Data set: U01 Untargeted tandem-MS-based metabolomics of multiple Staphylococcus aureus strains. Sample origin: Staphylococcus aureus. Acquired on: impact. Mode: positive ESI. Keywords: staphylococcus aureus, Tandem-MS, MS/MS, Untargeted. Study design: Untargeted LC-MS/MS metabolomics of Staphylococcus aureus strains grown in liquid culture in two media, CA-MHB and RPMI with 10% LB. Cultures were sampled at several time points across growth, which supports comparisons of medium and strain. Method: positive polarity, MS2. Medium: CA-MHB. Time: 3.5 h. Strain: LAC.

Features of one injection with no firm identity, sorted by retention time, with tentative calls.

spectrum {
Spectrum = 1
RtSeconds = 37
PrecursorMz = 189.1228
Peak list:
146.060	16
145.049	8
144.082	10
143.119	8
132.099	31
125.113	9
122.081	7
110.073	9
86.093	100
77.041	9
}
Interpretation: Composition C8H17N2O3+; not identified further. A better scan would help confirm this. Much of the strong signal is not assigned to this ion.

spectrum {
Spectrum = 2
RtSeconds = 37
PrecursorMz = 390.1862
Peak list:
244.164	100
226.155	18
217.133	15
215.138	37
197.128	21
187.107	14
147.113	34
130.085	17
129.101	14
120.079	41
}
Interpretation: [M+H]+ of C16H27N3O8; a weak lead is Glu-Leu-Glu, CC(C)CC(NC(=O)C(N)CCC(=O)O)C(=O)NC(CCC(=O)O)C(=O)O or something close to it.
Peaks:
244.164: C11H22N3O3+
217.133: C13H17N2O+
215.138: C10H19N2O3+
197.128: C10H17N2O2+
187.107: C8H15N2O3+
147.113: C6H15N2O2+
130.085: C6H12NO2+
129.101: C6H13N2O+
120.079: C8H10N+

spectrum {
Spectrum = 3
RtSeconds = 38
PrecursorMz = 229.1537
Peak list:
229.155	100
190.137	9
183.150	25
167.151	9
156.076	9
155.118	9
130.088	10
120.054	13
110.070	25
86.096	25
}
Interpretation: Tentative composition C11H21N2O3+. May be an in-source fragment.

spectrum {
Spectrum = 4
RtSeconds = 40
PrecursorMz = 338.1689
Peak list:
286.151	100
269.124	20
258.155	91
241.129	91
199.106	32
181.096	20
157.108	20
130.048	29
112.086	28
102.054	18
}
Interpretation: Fragments with one fitting formula: 102.054 C4H8NO2+. No confident formula. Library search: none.

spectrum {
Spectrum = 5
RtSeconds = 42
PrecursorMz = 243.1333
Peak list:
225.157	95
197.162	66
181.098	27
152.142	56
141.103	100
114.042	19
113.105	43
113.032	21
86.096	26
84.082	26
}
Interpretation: Tentative composition C11H19N2O4+. A better scan would help confirm this.

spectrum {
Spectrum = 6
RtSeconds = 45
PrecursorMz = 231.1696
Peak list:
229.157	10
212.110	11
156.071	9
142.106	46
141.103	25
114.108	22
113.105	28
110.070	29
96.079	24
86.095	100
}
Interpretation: Tentative composition C11H23N2O3+.

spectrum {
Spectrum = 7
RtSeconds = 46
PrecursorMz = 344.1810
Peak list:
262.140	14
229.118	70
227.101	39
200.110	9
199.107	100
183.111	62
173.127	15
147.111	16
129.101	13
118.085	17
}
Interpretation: [M+H]+ of C15H25N3O6; a weak lead is Pro-Glu-Val, CC(C)C(NC(=O)C(CCC(=O)O)NC(=O)C1CCCN1)C(=O)O or something close to it. Class: Carboxylic acids and derivatives.
Peaks:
229.118: C10H17N2O4+
227.101: C10H15N2O4+
199.107: C9H15N2O3+
183.111: C9H15N2O2+
173.127: C8H17N2O2+
147.111: C6H15N2O2+
129.101: C6H13N2O+
118.085: C5H12NO2+
Structure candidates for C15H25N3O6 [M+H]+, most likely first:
Pro-Glu-Val, CC(C)C(NC(=O)C(CCC(=O)O)NC(=O)C1CCCN1)C(=O)O 0.60
none of these 0.40

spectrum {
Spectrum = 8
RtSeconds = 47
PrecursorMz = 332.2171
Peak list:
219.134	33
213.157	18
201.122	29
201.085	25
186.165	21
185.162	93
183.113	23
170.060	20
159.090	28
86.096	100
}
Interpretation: Tentative composition C15H30N3O5+.
Peaks:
219.134: C9H19N2O4+
213.157: C11H21N2O2+
201.122: C9H17N2O3+
201.085: C8H13N2O4+
185.162: C10H21N2O+
183.113: C9H15N2O2+
159.090: C10H11N2+
86.096: C5H12N+
Structure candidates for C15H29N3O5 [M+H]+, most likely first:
Leu-Val-Thr, CC(C)CC(N)C(=O)NC(C(=O)NC(C(=O)O)C(C)O)C(C)C 0.14
Leu-Thr-Val, CC(C)CC(N)C(=O)NC(C(=O)NC(C(=O)O)C(C)C)C(C)O 0.08
Leu-Ile-Ser, CCC(C)C(NC(=O)C(N)CC(C)C)C(=O)NC(CO)C(=O)O 0.07
none of these 0.71

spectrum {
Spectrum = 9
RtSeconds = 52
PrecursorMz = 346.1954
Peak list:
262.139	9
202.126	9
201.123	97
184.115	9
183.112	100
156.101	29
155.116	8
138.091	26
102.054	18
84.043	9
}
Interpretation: C15H28N3O6+; most likely C15H27N3O6 as [M+H]+. No structure assigned.
Peaks:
201.123: C9H17N2O3+
183.112: C9H15N2O2+
156.101: C8H14NO2+
155.116: C8H15N2O+
138.091: C8H12NO+
102.054: C4H8NO2+
84.043: C4H6NO+
Structure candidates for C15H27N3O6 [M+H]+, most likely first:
Glu-Val-Val, CC(C)C(NC(=O)C(NC(=O)C(N)CCC(=O)O)C(C)C)C(=O)O 0.47
none of these 0.53

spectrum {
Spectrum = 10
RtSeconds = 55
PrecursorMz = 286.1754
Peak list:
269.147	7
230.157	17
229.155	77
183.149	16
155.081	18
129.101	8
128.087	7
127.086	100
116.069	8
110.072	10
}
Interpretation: Composition C13H24N3O4+; not identified further. A better scan would help confirm this.
Peaks:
269.147: C13H21N2O4+ (NH3 lost)
229.155: C11H21N2O3+ (C2H3NO lost)
183.149: C10H19N2O+
155.081: C7H11N2O2+
129.101: C6H13N2O+
127.086: C6H11N2O+
116.069: C5H10NO2+

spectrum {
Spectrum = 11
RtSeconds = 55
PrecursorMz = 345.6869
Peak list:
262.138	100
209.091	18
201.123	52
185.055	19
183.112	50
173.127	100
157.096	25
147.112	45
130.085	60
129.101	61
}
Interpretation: No confident formula. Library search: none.

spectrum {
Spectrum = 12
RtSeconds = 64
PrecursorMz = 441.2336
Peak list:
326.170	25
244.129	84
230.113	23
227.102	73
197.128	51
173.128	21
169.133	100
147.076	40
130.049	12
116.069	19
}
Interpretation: C20H33N4O7+; most likely C20H32N4O7 as [M+H]+. No structure assigned. A better scan would help confirm this.
Peaks:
326.170: C15H24N3O5+
227.102: C10H15N2O4+
197.128: C10H17N2O2+
173.128: C8H17N2O2+
169.133: C9H17N2O+
147.076: C5H11N2O3+
130.049: C5H8NO3+
116.069: C5H10NO2+

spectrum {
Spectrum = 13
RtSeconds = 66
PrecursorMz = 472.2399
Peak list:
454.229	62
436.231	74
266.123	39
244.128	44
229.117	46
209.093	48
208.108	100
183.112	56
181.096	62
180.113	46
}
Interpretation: Tentative composition C20H34N5O8+. A better scan would help confirm this.
Peaks:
454.229: C20H32N5O7+ (H2O lost)
244.128: C10H18N3O4+
229.117: C10H17N2O4+
183.112: C9H15N2O2+
181.096: C9H13N2O2+
180.113: C9H14N3O+

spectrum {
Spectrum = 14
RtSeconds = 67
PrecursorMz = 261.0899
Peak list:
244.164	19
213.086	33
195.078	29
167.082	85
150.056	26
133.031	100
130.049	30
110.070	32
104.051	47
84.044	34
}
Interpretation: C10H17N2O4S+; most likely C10H16N2O4S as [M+H]+. No structure assigned. Class: Carboxylic acids and derivatives.
Peaks:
213.086: C9H13N2O4+ (CH4S lost)
195.078: C6H15N2O3S+ (C4H2O lost)
150.056: C5H12NO2S+
133.031: C5H9O2S+
130.049: C5H8NO3+
104.051: C4H10NS+
84.044: C4H6NO+
Structure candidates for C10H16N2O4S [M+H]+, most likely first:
PyroGlu-Met, CSCCC(NC(=O)C1CCC(=O)N1)C(=O)O 0.36
none of these 0.64

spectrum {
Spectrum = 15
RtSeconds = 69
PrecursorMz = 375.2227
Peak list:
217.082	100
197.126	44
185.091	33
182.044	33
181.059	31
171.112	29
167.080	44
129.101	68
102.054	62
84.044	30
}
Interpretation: C16H31N4O6+; most likely C16H30N4O6 as [M+H]+. No structure assigned.
Peaks:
217.082: C8H13N2O5+
197.126: C10H17N2O2+
185.091: C8H13N2O3+
182.044: C8H8NO4+
181.059: C8H9N2O3+
171.112: C8H15N2O2+
167.080: C8H11N2O2+
129.101: C6H13N2O+
102.054: C4H8NO2+
84.044: C4H6NO+

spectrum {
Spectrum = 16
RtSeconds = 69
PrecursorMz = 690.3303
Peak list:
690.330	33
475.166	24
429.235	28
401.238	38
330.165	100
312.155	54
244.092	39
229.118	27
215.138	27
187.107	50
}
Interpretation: C28H48N7O13+; most likely C28H47N7O13 as [M+H]+. No structure assigned.
Peaks:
690.330: C28H48N7O13+ (precursor)
475.166: C18H27N4O11+
215.138: C10H19N2O3+
187.107: C8H15N2O3+

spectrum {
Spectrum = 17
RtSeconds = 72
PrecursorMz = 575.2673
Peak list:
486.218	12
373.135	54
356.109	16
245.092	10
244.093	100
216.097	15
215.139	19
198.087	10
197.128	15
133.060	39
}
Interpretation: Tentative composition C23H39N6O11+.
Peaks:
373.135: C14H21N4O8+
356.109: C14H18N3O8+
245.092: C13H13N2O3+
216.097: C8H14N3O4+
215.139: C10H19N2O3+
197.128: C10H17N2O2+
133.060: C4H9N2O3+

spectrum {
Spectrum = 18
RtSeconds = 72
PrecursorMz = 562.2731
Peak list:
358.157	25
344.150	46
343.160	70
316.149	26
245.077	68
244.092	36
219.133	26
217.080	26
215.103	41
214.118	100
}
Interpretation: C23H40N5O11+; most likely C23H39N5O11 as [M+H]+. No structure assigned.
Peaks:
358.157: C15H24N3O7+
344.150: C12H26NO10+
343.160: C14H23N4O6+
316.149: C13H22N3O6+
245.077: C9H13N2O6+
244.092: C9H14N3O5+
219.133: C9H19N2O4+
217.080: C8H13N2O5+
215.103: C9H15N2O4+
214.118: C9H16N3O3+

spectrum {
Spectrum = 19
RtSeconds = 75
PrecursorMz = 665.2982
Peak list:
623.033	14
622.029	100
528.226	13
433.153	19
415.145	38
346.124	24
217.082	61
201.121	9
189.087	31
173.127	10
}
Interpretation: C26H45N6O14+; most likely C26H44N6O14 as [M+H]+. No structure assigned. Class: Polypeptides.
Peaks:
201.121: C9H17N2O3+
173.127: C8H17N2O2+

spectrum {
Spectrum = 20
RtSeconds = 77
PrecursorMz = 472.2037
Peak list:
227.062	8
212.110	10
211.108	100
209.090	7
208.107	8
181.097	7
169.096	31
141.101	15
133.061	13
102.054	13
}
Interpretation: C19H30N5O9+; most likely C19H29N5O9 as [M+H]+. No structure assigned. Class: Carboxylic acids and derivatives. A better scan would help confirm this.
Peaks:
211.108: C10H15N2O3+
209.090: C10H13N2O3+
208.107: C10H14N3O2+
181.097: C9H13N2O2+
169.096: C8H13N2O2+
141.101: C7H13N2O+
133.061: C4H9N2O3+
102.054: C4H8NO2+

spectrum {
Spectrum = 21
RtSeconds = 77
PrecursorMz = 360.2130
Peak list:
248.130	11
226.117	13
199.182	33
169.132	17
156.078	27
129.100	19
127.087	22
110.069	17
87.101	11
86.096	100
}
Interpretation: C16H30N3O6+; most likely C16H29N3O6 as [M+H]+. No structure assigned. A better scan would help confirm this.
Peaks:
226.117: C10H16N3O3+
169.132: C9H17N2O+
156.078: C11H10N+
127.087: C6H11N2O+
110.069: C5H8N3+
86.096: C5H12N+
Structure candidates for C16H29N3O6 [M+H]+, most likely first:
Ile-Ile-Asp, CCC(C)C(N)C(=O)NC(C(=O)NC(CC(=O)O)C(=O)O)C(C)CC 0.04
Ile-Leu-Asp, CCC(C)C(N)C(=O)NC(CC(C)C)C(=O)NC(CC(=O)O)C(=O)O 0.04
Leu-Ile-Asp, CCC(C)C(NC(=O)C(N)CC(C)C)C(=O)NC(CC(=O)O)C(=O)O 0.04
Leu-Leu-Asp, CC(C)CC(N)C(=O)NC(CC(C)C)C(=O)NC(CC(=O)O)C(=O)O 0.03
none of these 0.85

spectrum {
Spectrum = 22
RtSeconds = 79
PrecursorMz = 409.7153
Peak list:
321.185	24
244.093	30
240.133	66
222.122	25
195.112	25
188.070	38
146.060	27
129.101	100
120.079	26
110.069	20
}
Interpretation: No confident formula. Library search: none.

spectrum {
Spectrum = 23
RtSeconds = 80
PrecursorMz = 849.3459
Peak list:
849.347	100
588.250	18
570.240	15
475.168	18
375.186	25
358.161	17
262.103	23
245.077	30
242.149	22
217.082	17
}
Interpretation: Tentative composition C33H53N8O18+.

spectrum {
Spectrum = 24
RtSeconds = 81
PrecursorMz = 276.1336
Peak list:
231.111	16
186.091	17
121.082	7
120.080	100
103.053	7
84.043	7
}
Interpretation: [M+H]+ of C14H17N3O3; a weak lead is Cyclo(S-Phe-S-Gln), NC(=O)CCC1NC(=O)C(Cc2ccccc2)NC1=O or something close to it. Class: Carboxylic acids and derivatives.
Peaks:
231.111: C13H15N2O2+ (CH3NO lost)
186.091: C12H12NO+ (C2H6N2O2 lost)
120.080: C8H10N+
103.053: C8H7+
84.043: C4H6NO+
Structure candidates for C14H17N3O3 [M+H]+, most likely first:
Cyclo(S-Phe-S-Gln), NC(=O)CCC1NC(=O)C(Cc2ccccc2)NC1=O 0.66
none of these 0.34

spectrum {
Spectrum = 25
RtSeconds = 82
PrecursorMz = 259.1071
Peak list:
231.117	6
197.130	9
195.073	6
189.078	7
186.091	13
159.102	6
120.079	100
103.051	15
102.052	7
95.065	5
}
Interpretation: Tentative composition C14H15N2O3+.
Peaks:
186.091: C12H12NO+ (C2H3NO2 lost)
120.079: C8H10N+

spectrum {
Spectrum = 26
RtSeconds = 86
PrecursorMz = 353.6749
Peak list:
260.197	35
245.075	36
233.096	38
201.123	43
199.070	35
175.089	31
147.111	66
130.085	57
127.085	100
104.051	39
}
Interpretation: No confident formula. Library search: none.

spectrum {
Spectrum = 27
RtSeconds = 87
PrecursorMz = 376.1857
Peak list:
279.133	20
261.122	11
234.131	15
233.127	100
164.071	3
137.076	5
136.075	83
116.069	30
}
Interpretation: [M+H]+ of C19H25N3O5; a weak lead is Pro-Tyr-Pro, O=C(NC(Cc1ccc(O)cc1)C(=O)N1CCCC1C(=O)O)C1CCCN1 or something close to it.
Peaks:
279.133: C14H19N2O4+ (C5H7NO lost)
261.122: C14H17N2O3+
233.127: C13H17N2O2+
136.075: C8H10NO+
116.069: C5H10NO2+
Structure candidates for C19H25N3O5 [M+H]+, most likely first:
Pro-Tyr-Pro, O=C(NC(Cc1ccc(O)cc1)C(=O)N1CCCC1C(=O)O)C1CCCN1 0.64
Tyr-Pro-Pro, NC(Cc1ccc(O)cc1)C(=O)N1CCCC1C(=O)N1CCCC1C(=O)O 0.08
none of these 0.28

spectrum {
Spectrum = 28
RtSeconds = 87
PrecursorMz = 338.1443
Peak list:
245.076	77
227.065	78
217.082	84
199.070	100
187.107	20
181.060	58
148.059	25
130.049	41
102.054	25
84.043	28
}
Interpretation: Fragments with one fitting formula: 130.049 C5H8NO3+, 102.054 C4H8NO2+. No confident formula. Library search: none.

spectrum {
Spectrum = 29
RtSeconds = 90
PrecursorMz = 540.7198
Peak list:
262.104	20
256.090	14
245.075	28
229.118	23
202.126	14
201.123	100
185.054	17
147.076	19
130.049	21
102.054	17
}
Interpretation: Fragments with one fitting formula: 130.049 C5H8NO3+, 102.054 C4H8NO2+. No confident formula. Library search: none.

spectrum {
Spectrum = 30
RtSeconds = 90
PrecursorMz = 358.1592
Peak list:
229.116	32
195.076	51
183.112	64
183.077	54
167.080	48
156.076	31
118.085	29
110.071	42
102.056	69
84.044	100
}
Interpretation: Precursor loses C5H7NO3 to 229.116. Fragments with one fitting formula: 118.085 C5H12NO2+, 84.044 C4H6NO+. Commonly read as 84.044 (glutamate or glutamine fragment), though other structures fit. No confident formula. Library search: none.

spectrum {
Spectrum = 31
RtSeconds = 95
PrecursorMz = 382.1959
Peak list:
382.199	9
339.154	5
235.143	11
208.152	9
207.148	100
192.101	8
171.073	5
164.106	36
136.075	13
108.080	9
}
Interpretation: Tentative composition C18H28N3O6+.
Peaks:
339.154: C16H23N2O6+ (C2H5N lost)
235.143: C13H19N2O2+
207.148: C12H19N2O+
192.101: C11H14NO2+
164.106: C10H14NO+
136.075: C8H10NO+
108.080: C7H10N+

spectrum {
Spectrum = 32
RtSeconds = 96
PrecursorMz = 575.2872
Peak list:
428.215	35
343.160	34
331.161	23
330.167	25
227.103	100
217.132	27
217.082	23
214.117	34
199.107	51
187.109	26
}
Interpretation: [M+H]+ of C27H38N6O8; a weak lead is NC(=O)CCC(NC(=O)C1CCCN1C(=O)C1CCCN1C(=O)C(N)Cc1ccccc1)C(=O)NC(CO)C(=O)O or something close to it. A better scan would help confirm this.
Peaks:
428.215: C23H30N3O5+
330.167: C19H24NO4+
217.132: C13H17N2O+
214.117: C9H16N3O3+
199.107: C9H15N2O3+
Structure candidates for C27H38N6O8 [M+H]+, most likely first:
NC(=O)CCC(NC(=O)C1CCCN1C(=O)C1CCCN1C(=O)C(N)Cc1ccccc1)C(=O)NC(CO)C(=O)O 0.50
none of these 0.50

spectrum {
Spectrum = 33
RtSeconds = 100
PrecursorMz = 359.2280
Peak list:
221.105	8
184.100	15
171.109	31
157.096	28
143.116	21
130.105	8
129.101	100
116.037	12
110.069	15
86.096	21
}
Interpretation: Tentative composition C16H31N4O5+. A better scan would help confirm this.
Peaks:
157.096: C7H13N2O2+
143.116: C7H15N2O+
129.101: C6H13N2O+
110.069: C5H8N3+
86.096: C5H12N+

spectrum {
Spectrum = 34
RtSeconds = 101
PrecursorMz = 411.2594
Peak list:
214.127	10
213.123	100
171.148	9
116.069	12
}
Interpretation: [M+H]+ of C20H34N4O5; probably CC(C)C(N)C(=O)NC(C(=O)N1CCCC1C(=O)N1CCCC1C(=O)O)C(C)C or a near isomer. Class: Polypeptides.
Peaks:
213.123: C10H17N2O3+
171.148: C9H19N2O+
116.069: C5H10NO2+
Structure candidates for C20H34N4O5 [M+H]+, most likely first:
CC(C)C(N)C(=O)NC(C(=O)N1CCCC1C(=O)N1CCCC1C(=O)O)C(C)C 0.78
none of these 0.22
